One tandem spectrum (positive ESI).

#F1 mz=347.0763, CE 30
- major (> 25 %): 332.053 [C16H12O8+•]	347.076 [precursor]
- moderate (5–25 %): 87.044 [C4H7O2+]	89.060	133.086
- minor (≤ 5 %): 73.029 [C3H5O2+]	177.112	317.029 [C15H9O8+ (loss of C2H6)]	331.045 [C16H11O8+ (loss of CH4)]	333.057
-> Tentatively Gossypetin 3,3'-dimethyl ether-1, COc1cc(-c2oc3c(O)c(O)cc(O)c3c(=O)c2OC)ccc1O or a related isomer (C17H14O8, [M+H]+). Class: Flavonoids. The spectrum may be mixed. Retention 444 s.
Possible structures for C17H14O8 [M+H]+ (probability): 0.13 Limocitrin, COc1cc(-c2oc3c(OC)c(O)cc(O)c3c(=O)c2O)ccc1O; 0.07 Spinacetin, COc1cc(-c2oc3cc(O)c(OC)c(O)c3c(=O)c2O)ccc1O; 0.04 Gossypetin 3,3'-dimethyl ether-1, COc1cc(-c2oc3c(O)c(O)cc(O)c3c(=O)c2OC)ccc1O; 0.76 other

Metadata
Mass spectrometer: Thermo Scientific Q Exactive Plus
Accession: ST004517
